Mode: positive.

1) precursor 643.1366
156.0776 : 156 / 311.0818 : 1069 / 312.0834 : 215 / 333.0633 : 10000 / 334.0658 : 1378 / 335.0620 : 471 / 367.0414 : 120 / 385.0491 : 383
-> Tentative composition C24H28N8NaO8S2+. Retention time: 202 s.

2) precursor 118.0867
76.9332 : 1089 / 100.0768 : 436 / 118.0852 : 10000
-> Tentative composition C5H12NO2+. A better scan would help confirm this. Retention time: 263 s.

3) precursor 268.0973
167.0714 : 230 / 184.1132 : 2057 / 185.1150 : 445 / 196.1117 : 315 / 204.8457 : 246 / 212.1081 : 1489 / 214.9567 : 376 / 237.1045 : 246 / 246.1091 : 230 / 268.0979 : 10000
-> The ion is C16H14NO3+. A better scan would help confirm this. Retention time: 272 s.

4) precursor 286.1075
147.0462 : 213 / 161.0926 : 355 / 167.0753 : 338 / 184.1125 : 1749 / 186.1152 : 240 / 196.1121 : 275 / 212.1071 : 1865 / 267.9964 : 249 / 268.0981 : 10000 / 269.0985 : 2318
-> Tentative composition C16H16NO4+. Another ion of the same compound would help confirm this. Retention time: 296 s.

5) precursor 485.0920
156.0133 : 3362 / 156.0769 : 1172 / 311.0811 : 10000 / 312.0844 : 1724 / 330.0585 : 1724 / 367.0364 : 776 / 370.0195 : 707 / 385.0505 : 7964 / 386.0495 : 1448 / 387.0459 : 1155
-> Tentative formulas, best first: C14H22N4O13P+ (93% of fragment height). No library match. Retention time: 204 s.

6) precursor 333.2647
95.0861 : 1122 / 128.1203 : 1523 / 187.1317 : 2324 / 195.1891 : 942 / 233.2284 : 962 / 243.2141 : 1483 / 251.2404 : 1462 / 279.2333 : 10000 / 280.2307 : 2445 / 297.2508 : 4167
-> Tentative composition C18H37O5+. A better scan would help confirm this. Retention time: 281 s.

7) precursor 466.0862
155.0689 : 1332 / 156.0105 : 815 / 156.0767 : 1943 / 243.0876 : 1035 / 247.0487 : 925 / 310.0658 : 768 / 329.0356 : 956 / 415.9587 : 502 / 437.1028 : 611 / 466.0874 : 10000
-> Tentative composition C18H20N5O6S2+. Retention time: 236 s.
Peak assignments: 155.0689 = C6H9N3O2+• | 156.0105 = C6H6NO2S+ | 156.0767 = C6H10N3O2+ | 329.0356 = C11H13N4O4S2+ (C7H7NO2 lost) | 466.0874 = precursor
Structure candidates for C18H19N5O6S2 [M+H]+, most likely first: 0.39 COc1cc(NS(=O)(=O)c2ccc(NS(=O)(=O)c3ccc(N)cc3)cc2)nc(OC)n1 | 0.04 COc1ncnc(NS(=O)(=O)c2ccc(NS(=O)(=O)c3ccc(N)cc3)cc2)c1OC | 0.57 not listed

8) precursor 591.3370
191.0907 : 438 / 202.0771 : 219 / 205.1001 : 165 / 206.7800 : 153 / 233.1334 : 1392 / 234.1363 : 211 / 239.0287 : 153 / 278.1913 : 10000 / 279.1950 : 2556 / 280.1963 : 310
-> Tentative composition C29H51O12+. A better scan would help confirm this. Some main peaks are unassigned, so the spectrum may be mixed. Retention time: 254 s.

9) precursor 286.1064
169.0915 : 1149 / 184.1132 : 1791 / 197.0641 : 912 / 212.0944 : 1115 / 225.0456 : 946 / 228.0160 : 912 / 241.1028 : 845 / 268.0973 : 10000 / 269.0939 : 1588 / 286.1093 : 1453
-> [M+H]+ of C16H15NO4; best candidate, uncertain: Coumarin 343, O=C(O)c1cc2cc3c4c(c2oc1=O)CCCN4CCC3. Class: Coumarins and derivatives. Retention time: 267 s.
Peak assignments: 268.0973 = C16H14NO3+ (H2O lost) | 286.1093 = precursor
Structure candidates for C16H15NO4 [M+H]+, most likely first: 0.55 Coumarin 343, O=C(O)c1cc2cc3c4c(c2oc1=O)CCCN4CCC3 | 0.45 not listed

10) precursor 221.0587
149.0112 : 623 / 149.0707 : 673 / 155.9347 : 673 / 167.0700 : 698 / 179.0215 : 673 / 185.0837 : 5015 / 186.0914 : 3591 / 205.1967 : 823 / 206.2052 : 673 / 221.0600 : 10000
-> The ion is C10H10ClN4+. A better scan would help confirm this. Retention time: 92 s.

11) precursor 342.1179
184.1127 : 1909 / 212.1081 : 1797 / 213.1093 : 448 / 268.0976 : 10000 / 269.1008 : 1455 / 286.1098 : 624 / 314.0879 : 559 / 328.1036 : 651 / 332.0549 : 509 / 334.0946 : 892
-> Likely metal adduct ion. Retention time: 296 s.

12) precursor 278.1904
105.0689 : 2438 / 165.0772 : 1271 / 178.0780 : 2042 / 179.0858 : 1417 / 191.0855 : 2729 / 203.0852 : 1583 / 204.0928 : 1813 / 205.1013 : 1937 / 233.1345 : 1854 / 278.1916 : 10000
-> The ion is C20H24N+. Retention time: 283 s.

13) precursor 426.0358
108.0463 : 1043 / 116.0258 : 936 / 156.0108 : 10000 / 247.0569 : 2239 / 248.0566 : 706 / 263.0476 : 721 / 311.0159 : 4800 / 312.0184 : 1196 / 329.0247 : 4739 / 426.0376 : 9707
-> Tentative composition C15H16N5O4S3+. A better scan would help confirm this. Retention time: 205 s.
Peak assignments: 156.0108 = C6H6NO2S+ | 248.0566 = C13H14NS2+ (C2H2N4O4S lost) | 263.0476 = C12H11N2O3S+ (C3H5N3OS2 lost) | 311.0159 = C12H11N2O4S2+ (C3H5N3S lost) | 329.0247 = C10H11N5O4S2+• | 426.0376 = precursor
Structure candidates for C15H15N5O4S3 [M+H]+, most likely first: 0.14 Cc1nnc(NS(=O)(=O)c2ccc(NS(=O)(=O)c3ccc(N)cc3)cc2)s1 (in silico) | 0.86 not listed

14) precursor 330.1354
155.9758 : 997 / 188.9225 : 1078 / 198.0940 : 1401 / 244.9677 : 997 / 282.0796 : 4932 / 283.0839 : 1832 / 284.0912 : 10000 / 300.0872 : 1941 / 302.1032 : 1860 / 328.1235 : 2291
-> Tentative composition C18H20NO5+. A better scan would help confirm this. Retention time: 243 s.
Peak assignments: 284.0912 = C16H14NO4+ (C2H6O lost) | 300.0872 = C16H14NO5+ (C2H6 lost) | 302.1032 = C16H16NO5+ (C2H4 lost)

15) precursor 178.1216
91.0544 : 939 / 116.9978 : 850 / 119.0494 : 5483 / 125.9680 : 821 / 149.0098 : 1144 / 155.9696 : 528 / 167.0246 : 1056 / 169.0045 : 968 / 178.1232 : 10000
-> The ion is C11H16NO+. A better scan would help confirm this. Retention time: 220 s.
Peak assignments: 91.0544 = C7H7+ (C4H9NO lost) | 119.0494 = C8H7O+ (C3H9N lost) | 178.1232 = precursor
Structure candidates for C11H16NO [M]+, most likely first: 0.13 trimethyl(phenacyl)azanium, C[N+](C)(C)CC(=O)c1ccccc1 | 0.08 trimethyl-(4-methylbenzoyl)azanium, Cc1ccc(C(=O)[N+](C)(C)C)cc1 | 0.07 (2-formylphenyl)methyl-trimethylazanium, C[N+](C)(C)Cc1ccccc1C=O | 0.03 [(E)-2-(4-hydroxyphenyl)ethenyl]-trimethylazanium, C[N+](C)(C)C=Cc1ccc(O)cc1 | 0.69 not listed

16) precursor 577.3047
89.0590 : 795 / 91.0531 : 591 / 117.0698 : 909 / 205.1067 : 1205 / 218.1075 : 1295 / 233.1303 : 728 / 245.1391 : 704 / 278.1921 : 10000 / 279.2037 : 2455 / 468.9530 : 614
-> Low-mass fragments fit 117.0698 C9H9+, 89.0590 C4H9O2+. No formula scored well. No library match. Retention time: 271 s.

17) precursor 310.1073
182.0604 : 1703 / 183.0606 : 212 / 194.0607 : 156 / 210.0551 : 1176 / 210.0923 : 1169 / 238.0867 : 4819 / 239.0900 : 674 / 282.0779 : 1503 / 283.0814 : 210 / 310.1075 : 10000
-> Tentative composition C18H16NO4+. Retention time: 148 s.
Peak assignments: 182.0604 = C12H8NO+ (C6H8O3 lost) | 210.0551 = C13H8NO2+ (C5H8O2 lost) | 238.0867 = C15H12NO2+ (C3H4O2 lost) | 310.1075 = precursor

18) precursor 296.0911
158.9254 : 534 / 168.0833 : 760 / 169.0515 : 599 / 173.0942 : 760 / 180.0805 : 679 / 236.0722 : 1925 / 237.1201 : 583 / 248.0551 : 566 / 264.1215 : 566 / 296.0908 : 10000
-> Tentative composition C17H14NO4+. Retention time: 127 s.

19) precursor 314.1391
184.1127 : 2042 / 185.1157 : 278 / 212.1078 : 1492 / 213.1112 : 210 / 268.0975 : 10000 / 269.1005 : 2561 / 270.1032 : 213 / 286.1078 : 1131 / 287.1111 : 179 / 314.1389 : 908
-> [M+H]+ of C18H19NO4, probably Coumarin 314, CCOC(=O)c1cc2cc3c4c(c2oc1=O)CCCN4CCC3. Class: Coumarins and derivatives. Retention time: 295 s.
Peak assignments: 184.1127 = C13H14N+ (C5H6O4 lost) | 212.1078 = C14H14NO+ (C4H6O3 lost) | 268.0975 = C16H14NO3+ (C2H6O lost) | 286.1078 = C16H16NO4+ (C2H4 lost) | 314.1389 = precursor
Structure candidates for C18H19NO4 [M+H]+, most likely first: 0.89 Coumarin 314, CCOC(=O)c1cc2cc3c4c(c2oc1=O)CCCN4CCC3 | 0.11 not listed

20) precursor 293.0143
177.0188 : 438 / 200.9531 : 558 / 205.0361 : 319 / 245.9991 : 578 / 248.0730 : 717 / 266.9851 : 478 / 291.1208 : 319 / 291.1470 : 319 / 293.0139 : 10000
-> The ion is C9H10N4NaO2S2+. Another ion of the same compound would help confirm this. Retention time: 145 s.

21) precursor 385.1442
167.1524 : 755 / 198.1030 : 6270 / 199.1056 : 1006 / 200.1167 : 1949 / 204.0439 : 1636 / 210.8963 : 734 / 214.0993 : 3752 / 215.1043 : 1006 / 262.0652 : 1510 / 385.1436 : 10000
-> Likely formula C18H20N6O2S ([M+H]+, ion C18H21N6O2S+). Retention time: 234 s.
Peak assignments: 198.1030 = C12H12N3+ (C6H9N3O2S lost) | 200.1167 = C12H14N3+ (C6H7N3O2S lost) | 262.0652 = C12H12N3O2S+ (C6H9N3 lost) | 385.1436 = precursor
Structure candidates for C18H20N6O2S [M+H]+, most likely first: 0.19 Cc1cc(C)nc(Nc2ccc(S(=O)(=O)Nc3nc(C)cc(C)n3)cc2)n1 (in silico) | 0.81 not listed

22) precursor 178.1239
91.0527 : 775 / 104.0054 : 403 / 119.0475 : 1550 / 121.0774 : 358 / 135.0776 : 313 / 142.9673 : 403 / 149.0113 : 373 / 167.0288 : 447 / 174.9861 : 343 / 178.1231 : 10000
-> The ion is C11H16NO+. A better scan would help confirm this. Retention time: 107 s.

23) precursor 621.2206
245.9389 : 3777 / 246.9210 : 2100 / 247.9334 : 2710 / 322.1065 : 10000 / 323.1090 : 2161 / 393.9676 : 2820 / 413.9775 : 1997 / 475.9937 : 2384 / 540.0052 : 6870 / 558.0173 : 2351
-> Tentative composition C34H34N2NaO8+. A better scan would help confirm this. Some main peaks are unassigned, so the spectrum may be mixed. Retention time: 273 s.

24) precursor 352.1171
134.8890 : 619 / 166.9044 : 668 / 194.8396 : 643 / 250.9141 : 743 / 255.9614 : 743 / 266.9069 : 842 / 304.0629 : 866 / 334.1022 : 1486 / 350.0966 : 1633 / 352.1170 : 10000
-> Tentative composition C20H18NO5+. A better scan would help confirm this. Retention time: 242 s.

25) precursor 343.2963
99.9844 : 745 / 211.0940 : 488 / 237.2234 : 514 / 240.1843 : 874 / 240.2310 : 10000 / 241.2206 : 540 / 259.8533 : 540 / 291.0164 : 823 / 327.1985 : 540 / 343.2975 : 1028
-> Tentative composition C19H39N2O3+. Class: Carboxylic acids and derivatives. Retention time: 279 s.
Peak assignments: 240.2310 = C15H30NO+ (C4H9NO2 lost) | 343.2975 = precursor

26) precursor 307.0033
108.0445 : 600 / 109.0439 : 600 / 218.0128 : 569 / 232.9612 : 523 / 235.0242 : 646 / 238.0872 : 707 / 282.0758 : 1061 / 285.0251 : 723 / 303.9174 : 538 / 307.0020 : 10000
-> The ion is C10H9ClN4NaO2S+. Another ion of the same compound would help confirm this. Retention time: 161 s.

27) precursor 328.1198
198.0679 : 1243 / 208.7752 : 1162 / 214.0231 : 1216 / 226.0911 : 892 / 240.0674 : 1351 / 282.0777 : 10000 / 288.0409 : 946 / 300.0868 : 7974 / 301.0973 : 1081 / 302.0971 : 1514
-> Tentative composition C18H18NO5+. A better scan would help confirm this. Retention time: 243 s.

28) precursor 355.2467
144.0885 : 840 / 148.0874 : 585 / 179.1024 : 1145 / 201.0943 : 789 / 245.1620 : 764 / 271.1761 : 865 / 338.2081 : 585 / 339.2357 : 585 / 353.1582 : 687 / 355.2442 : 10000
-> Tentative composition C18H36NaO5+. Another ion of the same compound would help confirm this. Retention time: 281 s.

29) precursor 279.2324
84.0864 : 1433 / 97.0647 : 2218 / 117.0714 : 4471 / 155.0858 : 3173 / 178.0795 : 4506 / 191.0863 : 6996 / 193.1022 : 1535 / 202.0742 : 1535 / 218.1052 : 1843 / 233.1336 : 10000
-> Tentative composition C18H31O2+. May be an in-source fragment. Retention time: 282 s.

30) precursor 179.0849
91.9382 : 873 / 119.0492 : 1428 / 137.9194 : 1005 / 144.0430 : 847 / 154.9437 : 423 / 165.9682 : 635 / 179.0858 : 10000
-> Tentative composition C14H11+. A better scan would help confirm this. Retention time: 248 s.

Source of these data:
Organism listed for the study: Homo sapiens
Mass spectrometer: maXis
Study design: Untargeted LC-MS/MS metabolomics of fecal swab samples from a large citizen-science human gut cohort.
Data set: AmericanGut3K dataset
